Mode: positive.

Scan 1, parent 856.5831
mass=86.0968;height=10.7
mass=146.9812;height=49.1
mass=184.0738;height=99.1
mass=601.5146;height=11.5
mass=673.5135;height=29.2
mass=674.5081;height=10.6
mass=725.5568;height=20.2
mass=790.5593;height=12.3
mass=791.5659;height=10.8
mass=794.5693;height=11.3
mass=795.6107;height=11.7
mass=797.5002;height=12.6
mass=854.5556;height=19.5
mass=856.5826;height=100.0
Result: Probably PC 42:8;O, C50H84NO9P, as [M+H-H2O]+. Retention time: 14.7 min.

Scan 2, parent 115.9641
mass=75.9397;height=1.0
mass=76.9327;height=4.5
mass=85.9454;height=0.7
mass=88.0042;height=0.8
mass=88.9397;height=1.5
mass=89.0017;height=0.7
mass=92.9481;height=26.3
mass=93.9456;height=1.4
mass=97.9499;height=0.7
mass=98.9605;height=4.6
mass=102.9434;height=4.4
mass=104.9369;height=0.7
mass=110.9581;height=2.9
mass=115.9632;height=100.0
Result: Likely inorganic or metal-containing ion. Retention time: 14.7 min.

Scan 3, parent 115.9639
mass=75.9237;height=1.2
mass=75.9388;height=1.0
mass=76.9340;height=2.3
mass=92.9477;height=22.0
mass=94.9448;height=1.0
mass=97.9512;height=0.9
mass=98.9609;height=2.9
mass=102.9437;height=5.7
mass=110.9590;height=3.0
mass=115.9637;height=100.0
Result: Likely inorganic or metal-containing ion. Retention time: 14.7 min.

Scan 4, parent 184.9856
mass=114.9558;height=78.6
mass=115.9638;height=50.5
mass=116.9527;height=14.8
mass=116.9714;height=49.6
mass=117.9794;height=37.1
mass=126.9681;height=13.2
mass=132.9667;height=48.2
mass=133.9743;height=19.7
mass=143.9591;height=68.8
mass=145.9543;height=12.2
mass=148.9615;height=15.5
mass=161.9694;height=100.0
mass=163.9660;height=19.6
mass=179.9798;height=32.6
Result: Likely inorganic or metal-containing ion. Retention time: 14.7 min.

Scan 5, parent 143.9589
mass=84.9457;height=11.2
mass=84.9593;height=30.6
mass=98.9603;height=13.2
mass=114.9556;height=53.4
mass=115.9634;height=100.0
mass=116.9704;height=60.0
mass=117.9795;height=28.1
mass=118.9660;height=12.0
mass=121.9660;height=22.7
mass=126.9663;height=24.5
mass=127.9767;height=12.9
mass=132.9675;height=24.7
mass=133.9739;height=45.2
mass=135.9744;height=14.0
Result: Likely inorganic or metal-containing ion. Retention time: 14.8 min.

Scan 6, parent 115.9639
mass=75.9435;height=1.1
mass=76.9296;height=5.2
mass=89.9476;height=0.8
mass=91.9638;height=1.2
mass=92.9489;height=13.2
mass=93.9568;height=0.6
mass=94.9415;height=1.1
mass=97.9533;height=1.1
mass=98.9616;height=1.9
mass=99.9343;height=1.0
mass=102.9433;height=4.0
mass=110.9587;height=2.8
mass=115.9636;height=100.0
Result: Likely inorganic or metal-containing ion. Retention time: 14.8 min.

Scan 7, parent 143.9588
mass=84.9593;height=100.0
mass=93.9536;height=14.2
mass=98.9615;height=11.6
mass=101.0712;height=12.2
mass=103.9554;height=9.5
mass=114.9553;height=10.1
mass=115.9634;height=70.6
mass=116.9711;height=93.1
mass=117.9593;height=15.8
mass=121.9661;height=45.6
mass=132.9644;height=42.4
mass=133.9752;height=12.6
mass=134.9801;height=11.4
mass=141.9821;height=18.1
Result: Likely inorganic or metal-containing ion. Retention time: 14.8 min.

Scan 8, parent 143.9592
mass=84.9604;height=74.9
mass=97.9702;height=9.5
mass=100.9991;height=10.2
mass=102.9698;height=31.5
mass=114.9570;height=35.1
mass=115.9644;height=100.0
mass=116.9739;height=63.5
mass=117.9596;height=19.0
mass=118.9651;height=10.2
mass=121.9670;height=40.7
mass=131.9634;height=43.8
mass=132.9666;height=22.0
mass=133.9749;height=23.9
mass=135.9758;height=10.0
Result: Likely inorganic or metal-containing ion. Retention time: 14.8 min.

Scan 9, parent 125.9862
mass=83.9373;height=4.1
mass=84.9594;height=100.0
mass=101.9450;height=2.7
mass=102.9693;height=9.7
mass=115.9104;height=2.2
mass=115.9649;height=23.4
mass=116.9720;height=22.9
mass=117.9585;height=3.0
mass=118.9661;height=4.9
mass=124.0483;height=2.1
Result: Likely inorganic or metal-containing ion. Retention time: 14.8 min.

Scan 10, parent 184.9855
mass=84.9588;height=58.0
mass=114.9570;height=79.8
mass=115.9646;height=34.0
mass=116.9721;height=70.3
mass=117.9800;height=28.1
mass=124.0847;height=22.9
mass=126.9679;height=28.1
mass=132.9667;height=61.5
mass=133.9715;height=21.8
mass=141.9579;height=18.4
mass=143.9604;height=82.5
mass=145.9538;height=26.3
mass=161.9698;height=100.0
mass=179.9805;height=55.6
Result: Likely inorganic or metal-containing ion. Retention time: 14.8 min.

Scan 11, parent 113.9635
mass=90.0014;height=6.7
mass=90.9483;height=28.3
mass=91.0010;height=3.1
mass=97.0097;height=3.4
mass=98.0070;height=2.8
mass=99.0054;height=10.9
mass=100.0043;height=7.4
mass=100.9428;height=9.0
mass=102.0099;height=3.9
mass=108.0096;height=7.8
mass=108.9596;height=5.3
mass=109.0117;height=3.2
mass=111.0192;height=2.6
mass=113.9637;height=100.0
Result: Likely iron adduct ion: FeC2H4NO+. A better scan would help confirm this. Retention time: 14.8 min.

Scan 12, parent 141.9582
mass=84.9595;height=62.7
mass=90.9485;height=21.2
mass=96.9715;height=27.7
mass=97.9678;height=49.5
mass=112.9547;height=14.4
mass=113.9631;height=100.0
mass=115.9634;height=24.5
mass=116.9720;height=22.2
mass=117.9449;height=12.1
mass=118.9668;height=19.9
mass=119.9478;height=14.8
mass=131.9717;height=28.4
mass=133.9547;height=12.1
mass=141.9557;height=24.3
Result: Likely inorganic or metal-containing ion. Retention time: 14.8 min.

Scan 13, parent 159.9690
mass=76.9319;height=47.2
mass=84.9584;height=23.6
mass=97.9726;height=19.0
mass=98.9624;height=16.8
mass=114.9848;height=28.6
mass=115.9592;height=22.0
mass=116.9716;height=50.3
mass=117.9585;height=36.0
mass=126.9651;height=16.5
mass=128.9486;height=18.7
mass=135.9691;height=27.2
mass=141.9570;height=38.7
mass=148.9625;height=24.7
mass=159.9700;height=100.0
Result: Likely inorganic or metal-containing ion. Retention time: 14.8 min.

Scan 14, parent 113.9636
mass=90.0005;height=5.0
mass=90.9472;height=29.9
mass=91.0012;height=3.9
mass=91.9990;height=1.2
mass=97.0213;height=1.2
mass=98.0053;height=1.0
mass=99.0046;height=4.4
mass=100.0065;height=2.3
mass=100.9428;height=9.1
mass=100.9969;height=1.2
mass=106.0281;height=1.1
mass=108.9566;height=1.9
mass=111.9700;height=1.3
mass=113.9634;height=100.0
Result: Likely inorganic or metal-containing ion. Retention time: 14.8 min.

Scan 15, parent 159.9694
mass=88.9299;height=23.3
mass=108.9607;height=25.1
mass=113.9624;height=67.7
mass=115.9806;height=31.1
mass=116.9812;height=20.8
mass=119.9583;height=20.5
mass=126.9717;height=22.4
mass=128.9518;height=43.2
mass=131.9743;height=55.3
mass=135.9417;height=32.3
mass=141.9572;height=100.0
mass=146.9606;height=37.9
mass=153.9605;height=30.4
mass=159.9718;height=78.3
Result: Likely inorganic or metal-containing ion. Retention time: 14.8 min.

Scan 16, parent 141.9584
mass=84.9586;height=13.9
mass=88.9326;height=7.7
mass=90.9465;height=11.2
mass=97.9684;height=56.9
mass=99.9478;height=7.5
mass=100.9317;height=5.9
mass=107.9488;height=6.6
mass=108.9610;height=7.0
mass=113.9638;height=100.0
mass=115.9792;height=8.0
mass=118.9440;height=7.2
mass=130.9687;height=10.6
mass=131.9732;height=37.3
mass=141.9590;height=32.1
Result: Likely inorganic or metal-containing ion. Retention time: 14.8 min.

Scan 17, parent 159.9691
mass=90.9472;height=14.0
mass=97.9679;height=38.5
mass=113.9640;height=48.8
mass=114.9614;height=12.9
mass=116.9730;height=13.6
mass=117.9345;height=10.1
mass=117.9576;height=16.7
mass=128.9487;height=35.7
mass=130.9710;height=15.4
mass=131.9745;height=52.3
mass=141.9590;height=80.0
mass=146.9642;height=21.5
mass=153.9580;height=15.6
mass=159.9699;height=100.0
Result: Likely inorganic or metal-containing ion. Retention time: 14.8 min.

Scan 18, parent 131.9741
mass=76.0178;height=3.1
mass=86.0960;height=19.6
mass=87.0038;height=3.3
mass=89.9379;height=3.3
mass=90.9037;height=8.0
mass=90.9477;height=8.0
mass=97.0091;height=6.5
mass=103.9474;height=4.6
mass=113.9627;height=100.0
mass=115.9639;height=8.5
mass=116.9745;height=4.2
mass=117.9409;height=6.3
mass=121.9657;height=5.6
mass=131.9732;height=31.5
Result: Likely inorganic or metal-containing ion. Retention time: 14.8 min.

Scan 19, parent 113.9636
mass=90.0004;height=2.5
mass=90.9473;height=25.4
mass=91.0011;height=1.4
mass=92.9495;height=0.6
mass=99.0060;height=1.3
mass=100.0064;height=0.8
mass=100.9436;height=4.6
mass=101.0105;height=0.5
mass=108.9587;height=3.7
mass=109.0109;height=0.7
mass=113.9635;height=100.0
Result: Likely inorganic or metal-containing ion. Retention time: 14.9 min.

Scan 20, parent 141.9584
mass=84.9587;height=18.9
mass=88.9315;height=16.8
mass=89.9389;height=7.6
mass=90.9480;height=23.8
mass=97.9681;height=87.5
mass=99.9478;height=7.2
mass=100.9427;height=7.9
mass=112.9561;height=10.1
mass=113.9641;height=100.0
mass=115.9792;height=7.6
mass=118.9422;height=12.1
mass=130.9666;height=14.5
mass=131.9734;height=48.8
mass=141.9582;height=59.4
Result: Likely inorganic or metal-containing ion. Retention time: 14.9 min.

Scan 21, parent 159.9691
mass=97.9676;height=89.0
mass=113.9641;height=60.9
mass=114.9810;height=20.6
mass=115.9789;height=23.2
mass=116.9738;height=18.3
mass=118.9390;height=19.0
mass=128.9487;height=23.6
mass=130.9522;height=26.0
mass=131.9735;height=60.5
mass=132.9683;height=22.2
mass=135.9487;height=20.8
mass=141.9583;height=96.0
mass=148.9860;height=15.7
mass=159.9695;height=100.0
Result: Likely inorganic or metal-containing ion. Retention time: 14.9 min.

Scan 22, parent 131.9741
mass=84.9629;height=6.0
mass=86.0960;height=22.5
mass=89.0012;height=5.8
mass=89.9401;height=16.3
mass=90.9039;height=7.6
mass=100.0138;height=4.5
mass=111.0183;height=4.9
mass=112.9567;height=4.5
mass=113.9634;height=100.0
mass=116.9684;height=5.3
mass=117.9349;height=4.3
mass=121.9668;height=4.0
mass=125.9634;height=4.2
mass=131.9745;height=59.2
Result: Likely inorganic or metal-containing ion. Retention time: 14.9 min.

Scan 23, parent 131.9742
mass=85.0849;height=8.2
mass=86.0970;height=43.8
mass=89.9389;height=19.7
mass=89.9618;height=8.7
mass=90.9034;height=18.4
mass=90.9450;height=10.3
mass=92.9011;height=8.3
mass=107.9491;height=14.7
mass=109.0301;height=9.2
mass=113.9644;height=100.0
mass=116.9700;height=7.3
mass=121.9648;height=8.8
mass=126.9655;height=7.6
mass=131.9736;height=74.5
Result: Likely inorganic or metal-containing ion. Retention time: 14.9 min.

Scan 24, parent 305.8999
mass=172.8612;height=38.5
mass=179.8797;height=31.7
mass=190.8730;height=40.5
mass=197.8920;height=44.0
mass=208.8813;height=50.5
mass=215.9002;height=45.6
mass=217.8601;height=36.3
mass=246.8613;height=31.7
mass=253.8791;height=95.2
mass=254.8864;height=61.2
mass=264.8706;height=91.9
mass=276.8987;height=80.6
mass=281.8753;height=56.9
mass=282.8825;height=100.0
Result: Likely inorganic or metal-containing ion. Retention time: 14.9 min.

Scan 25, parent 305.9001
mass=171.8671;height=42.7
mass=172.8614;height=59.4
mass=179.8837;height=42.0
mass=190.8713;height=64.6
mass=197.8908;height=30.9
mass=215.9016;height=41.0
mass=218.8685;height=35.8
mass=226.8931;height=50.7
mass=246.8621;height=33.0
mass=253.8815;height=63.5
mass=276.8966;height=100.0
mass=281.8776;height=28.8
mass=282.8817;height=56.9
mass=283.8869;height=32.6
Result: Likely inorganic or metal-containing ion. Retention time: 14.9 min.

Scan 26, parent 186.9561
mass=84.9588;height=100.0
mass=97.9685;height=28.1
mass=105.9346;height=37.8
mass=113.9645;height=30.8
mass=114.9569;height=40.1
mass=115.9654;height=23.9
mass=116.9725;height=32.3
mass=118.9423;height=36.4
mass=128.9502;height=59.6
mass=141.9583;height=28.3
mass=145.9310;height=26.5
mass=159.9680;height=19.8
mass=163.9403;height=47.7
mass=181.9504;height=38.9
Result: Likely inorganic or metal-containing ion. Retention time: 14.9 min.

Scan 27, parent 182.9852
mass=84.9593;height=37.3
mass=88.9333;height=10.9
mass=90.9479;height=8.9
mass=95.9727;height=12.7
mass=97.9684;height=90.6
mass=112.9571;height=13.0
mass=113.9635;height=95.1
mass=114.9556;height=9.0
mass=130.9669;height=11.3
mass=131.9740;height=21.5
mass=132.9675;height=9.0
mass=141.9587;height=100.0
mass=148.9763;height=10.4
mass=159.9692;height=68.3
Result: Likely inorganic or metal-containing ion. Retention time: 14.9 min.

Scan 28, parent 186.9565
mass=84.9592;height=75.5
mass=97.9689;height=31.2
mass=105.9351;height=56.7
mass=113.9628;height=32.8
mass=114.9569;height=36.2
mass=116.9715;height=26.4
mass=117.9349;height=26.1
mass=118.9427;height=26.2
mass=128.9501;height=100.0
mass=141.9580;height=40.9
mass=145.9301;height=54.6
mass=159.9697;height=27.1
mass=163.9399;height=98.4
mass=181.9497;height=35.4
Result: Likely inorganic or metal-containing ion. Retention time: 15.0 min.

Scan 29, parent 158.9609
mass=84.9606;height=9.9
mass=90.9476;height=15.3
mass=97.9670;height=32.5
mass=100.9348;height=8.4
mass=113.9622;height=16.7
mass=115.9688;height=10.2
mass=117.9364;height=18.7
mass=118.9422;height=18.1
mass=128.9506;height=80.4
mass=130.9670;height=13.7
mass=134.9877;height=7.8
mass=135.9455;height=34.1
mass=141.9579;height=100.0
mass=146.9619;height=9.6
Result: Likely inorganic or metal-containing ion. A better scan would help confirm this. Retention time: 15.0 min.

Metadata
Organism: Homo sapiens
Mass spectrometer: maXis 4G
Study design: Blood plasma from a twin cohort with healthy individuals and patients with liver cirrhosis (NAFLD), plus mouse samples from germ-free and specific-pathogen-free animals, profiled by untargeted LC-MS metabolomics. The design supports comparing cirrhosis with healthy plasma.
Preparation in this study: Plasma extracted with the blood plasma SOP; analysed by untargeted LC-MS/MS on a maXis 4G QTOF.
Material: blood plasma
Clinical group: healthy
Project: Nobel twin study blood plasma
Repository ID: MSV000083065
